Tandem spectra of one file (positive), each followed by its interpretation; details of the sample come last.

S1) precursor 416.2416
very strong (> 60 %) | 58.0653 [C3H8N+],271.2051 [C19H27O+]
strong (25–60 %) | 102.0548 [C4H8NO2+],120.0653 [C4H10NO3+],134.0961 [C9H12N+],135.0438 [C8H7O2+],136.0754 [C8H10NO+],143.0811,251.1790 [C19H23+],312.1698,354.2053 [C22H28NO3+]
medium (5–25 %) | 74.0599 [C3H8NO+],81.0698 [C6H9+],135.1165 [C10H15+],149.1322 [C11H17+],152.0339 [C7H6NO3+],157.1008 [C12H13+],159.1166 [C12H15+],171.1487,173.1323 [C13H17+],188.0551 [C7H10NO5+],197.1322 [C15H17+],198.0758 [C9H12NO4+],199.1454,213.1634 [C16H21+],220.0965 [C12H14NO3+],229.1946 [C17H25+],238.1539,253.1946 [C19H25+],256.1817 [C18H24O+•],269.1894 [C19H25O+],279.1736 [C20H23O+],297.1841 [C20H25O2+],304.1652 [C18H24O4+•],372.2159 [C22H30NO4+],398.2317 [C24H32NO4+]
Call: Ion C24H34NO5+, likely [M+H]+ of C24H33NO5; structure open. This scan alone may not settle the call. Estimated probability 0.75. RT 322 s.

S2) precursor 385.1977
very strong (> 60 %) | 385.1974 [C21H30NaO5+ precursor]
strong (25–60 %) | 245.1507 [C14H22NaO2+]
medium (5–25 %) | 163.0362 [C7H8NaO3+]
weak (≤ 5 %) | 246.1541
Call: Ion C21H30NaO5+, likely [M+Na]+ of C21H30O5; structure open. Estimated probability 0.72. RT 322 s.
Ranked candidates for C21H30O5 [M+Na]+: 0.06 Talarolutin A, CC1CC(=O)C2=C(O1)OC1(C)CCC3C(C)(C)C(O)CC(=O)C3(C)C1C2; 0.04 CC1CC(=O)C2=C(O1)OC1(C)CCC3(O)C(C)(C)CCC(=O)C3(C)C1C2; 0.90 something else

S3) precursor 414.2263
very strong (> 60 %) | 58.0653 [C3H8N+],188.0551 [C7H10NO5+],227.1791 [C17H23+],312.1701
strong (25–60 %) | 102.0548 [C4H8NO2+],152.0340 [C7H6NO3+],170.0445 [C7H8NO4+],171.1166 [C13H15+],171.1488,414.2256 [C24H32NO5+ precursor]
medium (5–25 %) | 56.0497 [C3H6N+],68.9971 [C3HO2+],84.0443 [C4H6NO+],86.0963 [C5H12N+],105.0698 [C8H9+],121.0645 [C8H9O+],132.0806 [C9H10N+],143.0853 [C11H11+],145.1009 [C11H13+],157.1010 [C12H13+],159.1164 [C12H15+],161.1323 [C12H17+],185.1322 [C14H17+],189.1021,190.0861 [C11H12NO2+],199.1442,217.0970,228.1825,238.1549 [C14H22O3+•],256.1805,269.1895 [C19H25O+],282.1844 [C19H24NO+],302.1495,324.1950 [C21H26NO2+],330.1804,358.2112
Call: Ion C24H32NO5+, likely [M+H]+ of C24H31NO5; structure open. Estimated probability 0.85. RT 323 s.

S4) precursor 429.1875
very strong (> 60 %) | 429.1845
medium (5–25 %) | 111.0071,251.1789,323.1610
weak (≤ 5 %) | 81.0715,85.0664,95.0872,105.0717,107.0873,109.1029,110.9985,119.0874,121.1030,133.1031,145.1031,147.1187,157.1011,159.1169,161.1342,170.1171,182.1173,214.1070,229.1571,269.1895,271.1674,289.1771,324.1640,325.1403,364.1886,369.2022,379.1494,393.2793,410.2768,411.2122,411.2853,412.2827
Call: By mass alone: 170.1171 C9H16NO2+, 159.1169 C12H15+, 157.1011 C12H13+, 111.0071 C5H3O3+. RT 324 s.

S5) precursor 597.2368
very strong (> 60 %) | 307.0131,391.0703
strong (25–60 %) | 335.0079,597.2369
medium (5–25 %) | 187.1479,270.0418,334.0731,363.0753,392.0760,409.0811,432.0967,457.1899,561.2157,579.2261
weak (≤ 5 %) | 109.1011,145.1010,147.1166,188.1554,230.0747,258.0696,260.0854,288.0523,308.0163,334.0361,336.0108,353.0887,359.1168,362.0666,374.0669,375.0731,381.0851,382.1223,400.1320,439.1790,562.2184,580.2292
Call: Neutral losses: H2O to 579.2261, 2 H2O to 561.2157. Candidate ion formulas, none certain: C30H37N4O7S+, score 0.24. RT 325 s.

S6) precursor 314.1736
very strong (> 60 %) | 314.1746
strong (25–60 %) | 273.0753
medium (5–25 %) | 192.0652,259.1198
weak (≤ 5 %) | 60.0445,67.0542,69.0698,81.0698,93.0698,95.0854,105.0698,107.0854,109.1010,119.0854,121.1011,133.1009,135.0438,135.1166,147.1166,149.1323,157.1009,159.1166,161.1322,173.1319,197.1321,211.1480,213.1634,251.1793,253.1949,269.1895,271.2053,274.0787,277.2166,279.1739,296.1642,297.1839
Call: Best ion formula, uncertain: C19H24NO3+. This scan alone may not settle the call. RT 327 s.

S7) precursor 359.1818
very strong (> 60 %) | 149.1322 [C11H17+],359.1821 [C19H28NaO5+ precursor]
strong (25–60 %) | 341.1714 [C19H26NaO4+]
medium (5–25 %) | 81.0698 [C6H9+],93.0698 [C7H9+],107.0854 [C8H11+],111.0051 [C3H4NaO3+],150.1355,271.1664 [C16H24NaO2+],297.1819 [C18H26NaO2+]
weak (≤ 5 %) | 67.0543,79.0541,121.1010,177.1270,185.0078,209.0074,298.1855,313.1426,340.1612,342.1746
Call: Ion C19H28NaO5+, likely [M+Na]+ of C19H28O5; structure open. Estimated probability 0.78. RT 327 s.

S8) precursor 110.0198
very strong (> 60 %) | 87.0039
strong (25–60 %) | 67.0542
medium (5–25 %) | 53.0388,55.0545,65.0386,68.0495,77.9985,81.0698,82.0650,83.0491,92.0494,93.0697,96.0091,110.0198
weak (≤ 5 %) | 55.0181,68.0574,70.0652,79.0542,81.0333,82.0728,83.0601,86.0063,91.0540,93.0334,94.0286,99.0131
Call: By mass alone: 65.0386 C5H5+. RT 328 s.

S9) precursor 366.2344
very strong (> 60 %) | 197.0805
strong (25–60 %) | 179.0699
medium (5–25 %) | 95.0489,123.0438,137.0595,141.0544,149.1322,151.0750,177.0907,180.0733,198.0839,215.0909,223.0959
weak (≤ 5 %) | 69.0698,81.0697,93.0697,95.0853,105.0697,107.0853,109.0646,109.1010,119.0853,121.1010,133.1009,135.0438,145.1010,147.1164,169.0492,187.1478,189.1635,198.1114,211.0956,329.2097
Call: Ion C21H33O5+, likely [M+H]+ of C21H32O5; structure open. What was isolated is the M+1 isotope of that ion. Estimated probability 0.88. RT 328 s.

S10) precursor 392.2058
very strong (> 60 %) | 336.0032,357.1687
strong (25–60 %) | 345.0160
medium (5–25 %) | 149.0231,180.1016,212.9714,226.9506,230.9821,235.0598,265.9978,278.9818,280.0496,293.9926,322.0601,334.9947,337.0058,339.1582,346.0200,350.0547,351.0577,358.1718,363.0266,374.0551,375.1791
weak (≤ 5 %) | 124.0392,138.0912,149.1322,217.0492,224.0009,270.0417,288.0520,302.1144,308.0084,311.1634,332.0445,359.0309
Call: Ion C21H30NO6+, likely [M+NH4]+ of C21H26O6; structure open. RT 329 s.

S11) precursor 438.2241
very strong (> 60 %) | 397.1609,438.2249 [C24H33NNaO5+ precursor]
strong (25–60 %) | 230.0807 [C13H12NO3+],379.1505 [C21H24NaO5+],394.1977 [C22H29NNaO4+]
medium (5–25 %) | 212.0701 [C13H10NO2+],228.1013 [C14H14NO2+],323.1609 [C19H24NaO3+],380.1538,395.2014,398.1642
weak (≤ 5 %) | 81.0698,95.0853,105.0697,147.1165 [C11H15+],184.0752,210.0911,231.0839,254.0807 [C15H12NO3+],272.0911 [C15H14NO4+],324.1648,419.2578
Call: Ion C24H33NNaO5+, likely [M+Na]+ of C24H33NO5; structure open. This scan alone may not settle the call. Estimated probability 0.87. RT 329 s.

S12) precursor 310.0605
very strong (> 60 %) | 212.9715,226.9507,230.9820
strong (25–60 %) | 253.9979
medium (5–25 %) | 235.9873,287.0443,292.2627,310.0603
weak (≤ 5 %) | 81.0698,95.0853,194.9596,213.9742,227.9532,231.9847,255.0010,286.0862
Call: Likely inorganic or metal-containing ion. Estimated probability 0.80. RT 330 s.

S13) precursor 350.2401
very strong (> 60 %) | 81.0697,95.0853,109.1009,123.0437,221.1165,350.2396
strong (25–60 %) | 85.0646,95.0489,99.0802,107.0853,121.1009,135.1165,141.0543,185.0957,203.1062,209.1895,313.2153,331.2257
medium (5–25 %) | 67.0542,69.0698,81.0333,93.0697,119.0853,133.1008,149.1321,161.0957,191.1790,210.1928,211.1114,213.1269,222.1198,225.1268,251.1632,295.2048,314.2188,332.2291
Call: Best ion formula, uncertain: C21H33O4+. What was isolated is the M+1 isotope of that ion. Estimated probability 0.75. RT 331 s.

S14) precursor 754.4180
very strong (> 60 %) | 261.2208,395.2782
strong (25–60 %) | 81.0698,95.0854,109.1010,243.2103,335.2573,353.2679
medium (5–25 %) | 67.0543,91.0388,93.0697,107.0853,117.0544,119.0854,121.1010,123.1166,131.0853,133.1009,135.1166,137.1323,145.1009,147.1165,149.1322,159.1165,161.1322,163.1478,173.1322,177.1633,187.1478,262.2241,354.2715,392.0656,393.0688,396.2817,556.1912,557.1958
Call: By mass alone: 173.1322 C13H17+, 163.1478 C12H19+, 161.1322 C12H17+, 159.1165 C12H15+, 149.1322 C11H17+, 147.1165 C11H15+, 145.1009 C11H13+, 137.1323 C10H17+, 135.1166 C10H15+, 133.1009 C10H13+, 131.0853 C10H11+, 123.1166 C9H15+, 121.1010 C9H13+, 119.0854 C9H11+, 117.0544 C5H9O3+, 109.1010 C8H13+, 107.0853 C8H11+, 95.0854 C7H11+, 93.0697 C7H9+, 91.0388 C3H7O3+, 81.0698 C6H9+, 67.0543 C5H7+. Candidate ion formulas, none certain: C39H64NO11S+, score 0.13. RT 331 s.

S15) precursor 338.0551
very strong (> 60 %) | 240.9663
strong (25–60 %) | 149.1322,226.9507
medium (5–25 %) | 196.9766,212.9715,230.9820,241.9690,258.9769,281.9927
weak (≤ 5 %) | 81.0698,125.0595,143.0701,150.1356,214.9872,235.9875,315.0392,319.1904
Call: Likely inorganic or metal-containing ion. This scan alone may not settle the call. Estimated probability 0.78. RT 331 s.

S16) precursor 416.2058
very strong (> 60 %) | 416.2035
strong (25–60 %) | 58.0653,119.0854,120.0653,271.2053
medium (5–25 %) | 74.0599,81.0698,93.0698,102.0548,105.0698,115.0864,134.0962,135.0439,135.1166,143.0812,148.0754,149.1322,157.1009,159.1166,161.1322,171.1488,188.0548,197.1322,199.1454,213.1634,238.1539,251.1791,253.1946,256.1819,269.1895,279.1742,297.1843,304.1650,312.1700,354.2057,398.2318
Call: By mass alone: 171.1488 C9H19N2O+, 161.1322 C12H17+, 159.1166 C12H15+, 157.1009 C12H13+, 149.1322 C11H17+, 143.0812 C6H11N2O2+, 135.1166 C10H15+, 134.0962 C9H12N+, 120.0653 C4H10NO3+, 119.0854 C9H11+, 115.0864 C5H11N2O+, 105.0698 C8H9+, 102.0548 C4H8NO2+, 93.0698 C7H9+, 81.0698 C6H9+, 74.0599 C3H8NO+, 58.0653 C3H8N+. RT 334 s.

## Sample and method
Organism or sample type: Alternaria
Acquired on: Q Exactive
This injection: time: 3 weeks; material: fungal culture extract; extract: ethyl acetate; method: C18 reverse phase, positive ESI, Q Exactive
Title: Chemical and Genetic Fungal Diversity
Tags: LCMS, ALTERNARIA
MassIVE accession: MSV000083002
